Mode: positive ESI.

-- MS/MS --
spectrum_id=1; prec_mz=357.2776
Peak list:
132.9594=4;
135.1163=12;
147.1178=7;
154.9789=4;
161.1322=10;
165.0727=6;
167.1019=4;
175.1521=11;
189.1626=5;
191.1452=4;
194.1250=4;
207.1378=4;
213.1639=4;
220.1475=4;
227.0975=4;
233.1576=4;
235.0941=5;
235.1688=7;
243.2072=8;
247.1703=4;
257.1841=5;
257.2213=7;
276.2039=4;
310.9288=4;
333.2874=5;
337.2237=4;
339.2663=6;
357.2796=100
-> Precursor loses H2O to 339.2663. Ion formula probably C24H37O2+. RT 4.9 min.

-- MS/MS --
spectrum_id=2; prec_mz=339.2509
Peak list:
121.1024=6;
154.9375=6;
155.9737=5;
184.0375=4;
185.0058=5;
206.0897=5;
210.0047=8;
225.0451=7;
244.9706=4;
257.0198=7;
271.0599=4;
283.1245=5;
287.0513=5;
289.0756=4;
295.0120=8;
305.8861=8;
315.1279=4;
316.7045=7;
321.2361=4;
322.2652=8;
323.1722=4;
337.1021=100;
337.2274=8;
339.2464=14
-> Ion formula probably C18H36NaO4+. A better scan would help confirm this. Some main peaks are unassigned, so the spectrum may be mixed. RT 5.0 min.

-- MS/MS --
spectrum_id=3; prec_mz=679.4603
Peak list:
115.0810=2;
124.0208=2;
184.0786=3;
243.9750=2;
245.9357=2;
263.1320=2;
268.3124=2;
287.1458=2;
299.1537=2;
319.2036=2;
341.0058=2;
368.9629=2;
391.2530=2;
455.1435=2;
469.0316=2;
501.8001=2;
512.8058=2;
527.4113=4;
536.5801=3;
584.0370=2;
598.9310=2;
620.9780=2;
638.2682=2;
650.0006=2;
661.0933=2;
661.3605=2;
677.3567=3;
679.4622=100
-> Ion formula probably C33H68NaO12+. This ion alone may not settle the call. RT 5.1 min.

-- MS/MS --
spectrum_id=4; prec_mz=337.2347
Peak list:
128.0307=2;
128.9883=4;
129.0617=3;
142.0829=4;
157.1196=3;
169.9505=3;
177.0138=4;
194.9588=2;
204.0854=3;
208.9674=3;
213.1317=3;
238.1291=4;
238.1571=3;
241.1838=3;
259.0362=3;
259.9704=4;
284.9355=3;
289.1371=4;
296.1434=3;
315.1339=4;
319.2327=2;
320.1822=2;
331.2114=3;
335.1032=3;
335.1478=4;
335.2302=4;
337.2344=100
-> Ion formula probably C20H33O4+. A better scan would help confirm this. RT 5.1 min.

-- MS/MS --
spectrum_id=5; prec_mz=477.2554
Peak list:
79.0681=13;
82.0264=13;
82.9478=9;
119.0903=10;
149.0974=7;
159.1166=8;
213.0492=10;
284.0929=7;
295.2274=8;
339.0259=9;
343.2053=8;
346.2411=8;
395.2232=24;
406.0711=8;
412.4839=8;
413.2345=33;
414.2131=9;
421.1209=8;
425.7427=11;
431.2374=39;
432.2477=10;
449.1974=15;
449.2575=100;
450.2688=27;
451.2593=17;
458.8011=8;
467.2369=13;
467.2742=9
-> Fragments with one fitting formula: 159.1166 C12H15+, 149.0974 C10H13O+. RT 5.2 min.

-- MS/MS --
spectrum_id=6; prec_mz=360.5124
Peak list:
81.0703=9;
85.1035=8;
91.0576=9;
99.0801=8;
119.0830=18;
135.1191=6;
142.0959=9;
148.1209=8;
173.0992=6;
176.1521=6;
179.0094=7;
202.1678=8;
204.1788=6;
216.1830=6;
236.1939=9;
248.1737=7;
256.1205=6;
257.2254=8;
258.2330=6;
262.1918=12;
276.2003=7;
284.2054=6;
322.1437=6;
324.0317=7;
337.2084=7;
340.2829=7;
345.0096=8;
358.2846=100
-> Fragments with one fitting formula: 81.0703 C6H9+. RT 5.2 min.

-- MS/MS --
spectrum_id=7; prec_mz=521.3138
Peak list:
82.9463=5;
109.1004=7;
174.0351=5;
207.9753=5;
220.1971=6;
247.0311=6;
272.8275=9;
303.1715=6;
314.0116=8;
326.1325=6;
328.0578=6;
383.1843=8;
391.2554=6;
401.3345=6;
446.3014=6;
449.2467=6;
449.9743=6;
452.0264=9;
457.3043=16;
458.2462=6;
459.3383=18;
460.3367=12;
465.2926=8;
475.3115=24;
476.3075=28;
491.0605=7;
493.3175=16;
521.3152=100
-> Precursor loses CO to 493.3175. Ion formula probably C29H45O8+. A better scan would help confirm this. RT 5.3 min.

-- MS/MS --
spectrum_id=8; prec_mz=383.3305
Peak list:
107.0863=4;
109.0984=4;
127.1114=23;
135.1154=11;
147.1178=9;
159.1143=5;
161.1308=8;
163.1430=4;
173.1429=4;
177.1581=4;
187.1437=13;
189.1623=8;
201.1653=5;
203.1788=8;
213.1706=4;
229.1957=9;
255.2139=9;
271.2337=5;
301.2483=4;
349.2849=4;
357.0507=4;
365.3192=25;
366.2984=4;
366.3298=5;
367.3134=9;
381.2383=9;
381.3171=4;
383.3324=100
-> Precursor loses H2O to 365.3192. Assigned ions: 365.3192 C27H41+, 229.1957 C17H25+, 147.1178 C11H15+, 127.1114 C8H15O+. Ion formula C27H43O+; adduct and structure open. RT 5.3 min.

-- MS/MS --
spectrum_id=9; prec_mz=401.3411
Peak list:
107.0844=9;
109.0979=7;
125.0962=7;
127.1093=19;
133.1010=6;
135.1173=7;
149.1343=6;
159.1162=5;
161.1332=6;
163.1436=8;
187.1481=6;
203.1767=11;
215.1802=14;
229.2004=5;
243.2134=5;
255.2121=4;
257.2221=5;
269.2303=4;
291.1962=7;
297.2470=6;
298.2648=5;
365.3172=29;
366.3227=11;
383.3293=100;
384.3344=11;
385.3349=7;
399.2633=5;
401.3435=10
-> Precursor loses H2O to 383.3293. Likely formula C27H44O2 ([M+H]+, ion C27H45O2+). Estimated probability 0.80. RT 5.3 min.
Possible structures (probability): 0.34 alfacalcidol, C=C1C(=CC=C2CCCC3(C)C2CCC3C(C)CCCC(C)C)CC(O)CC1O as [M+H]+ | 0.10 cholesta-5,7-dien-3beta,25-diol, CC(CCCC(C)(C)O)C1CCC2C3=CC=C4CC(O)CCC4(C)C3CCC21C as [M+H]+ | 0.08 3beta-hydroxy-5-cholesten-26-al, CC(C=O)CCCC(C)C1CCC2C3CC=C4CC(O)CCC4(C)C3CCC12C as [M+H]+ | 0.07 7alpha,25-dihydroxycholesterol, CC(CCCC(C)(C)O)C1CCC2C3C(O)C=C4CC(O)CCC4(C)C3CCC12C as [M+H-H2O]+ | 0.41 not listed

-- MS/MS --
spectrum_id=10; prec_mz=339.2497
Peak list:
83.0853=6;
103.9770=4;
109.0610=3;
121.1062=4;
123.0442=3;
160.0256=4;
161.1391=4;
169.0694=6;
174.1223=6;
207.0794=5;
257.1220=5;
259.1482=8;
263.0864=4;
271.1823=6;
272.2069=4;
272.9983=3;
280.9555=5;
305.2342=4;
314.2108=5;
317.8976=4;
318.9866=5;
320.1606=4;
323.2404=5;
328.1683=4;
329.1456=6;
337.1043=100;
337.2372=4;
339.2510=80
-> Ion formula probably C18H36NaO4+. A better scan would help confirm this. RT 5.3 min.

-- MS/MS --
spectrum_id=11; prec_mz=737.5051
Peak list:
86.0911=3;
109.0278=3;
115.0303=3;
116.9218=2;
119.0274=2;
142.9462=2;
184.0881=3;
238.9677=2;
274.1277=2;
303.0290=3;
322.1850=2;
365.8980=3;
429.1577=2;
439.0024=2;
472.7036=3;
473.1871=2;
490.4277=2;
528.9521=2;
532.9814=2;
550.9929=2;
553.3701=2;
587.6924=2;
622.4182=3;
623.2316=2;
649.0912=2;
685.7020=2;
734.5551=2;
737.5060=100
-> Ion formula probably C36H74NaO13+. This ion alone may not settle the call. RT 5.4 min.

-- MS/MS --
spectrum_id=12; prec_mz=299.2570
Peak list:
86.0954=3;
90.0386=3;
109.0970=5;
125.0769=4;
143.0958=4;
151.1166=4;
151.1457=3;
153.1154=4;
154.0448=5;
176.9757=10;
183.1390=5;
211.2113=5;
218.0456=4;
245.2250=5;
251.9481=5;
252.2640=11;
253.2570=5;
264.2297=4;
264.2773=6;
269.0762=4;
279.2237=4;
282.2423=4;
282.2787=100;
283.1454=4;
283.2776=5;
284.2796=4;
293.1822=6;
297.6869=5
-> Ion formula C18H35O3+; adduct and structure open. A better scan would help confirm this. Some main peaks are unassigned, so the spectrum may be mixed. RT 5.5 min.

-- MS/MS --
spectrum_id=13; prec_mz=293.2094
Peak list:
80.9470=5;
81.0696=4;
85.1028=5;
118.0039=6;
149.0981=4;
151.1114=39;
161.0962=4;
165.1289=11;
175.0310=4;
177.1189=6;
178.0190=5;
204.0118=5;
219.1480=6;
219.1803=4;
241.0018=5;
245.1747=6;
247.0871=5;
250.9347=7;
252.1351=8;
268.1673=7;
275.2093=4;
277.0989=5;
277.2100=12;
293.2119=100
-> Ion formula probably C18H29O3+. A better scan would help confirm this. RT 5.5 min.

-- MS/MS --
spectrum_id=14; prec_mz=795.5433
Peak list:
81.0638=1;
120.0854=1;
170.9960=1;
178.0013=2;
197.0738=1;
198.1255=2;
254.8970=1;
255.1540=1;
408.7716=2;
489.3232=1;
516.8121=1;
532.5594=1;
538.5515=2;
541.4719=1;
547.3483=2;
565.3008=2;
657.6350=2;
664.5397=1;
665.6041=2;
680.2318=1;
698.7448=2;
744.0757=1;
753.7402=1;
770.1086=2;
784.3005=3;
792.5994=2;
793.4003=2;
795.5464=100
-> Ion formula probably C39H80NaO14+. This ion alone may not settle the call. RT 5.7 min.

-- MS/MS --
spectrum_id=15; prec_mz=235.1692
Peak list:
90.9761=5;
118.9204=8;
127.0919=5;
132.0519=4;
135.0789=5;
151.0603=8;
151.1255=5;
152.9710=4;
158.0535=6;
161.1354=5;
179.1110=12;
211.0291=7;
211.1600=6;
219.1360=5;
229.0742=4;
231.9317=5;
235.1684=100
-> Ion formula C15H23O2+; adduct and structure open. A better scan would help confirm this. RT 5.7 min.

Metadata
Source: Homo sapiens
Mass spectrometer: impact
Time: day 24
Method: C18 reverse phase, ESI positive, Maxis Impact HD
Clinical group: healthy
Material: feces
Extract: ethanol-water (9:1)
Title: Malawi Legume Study
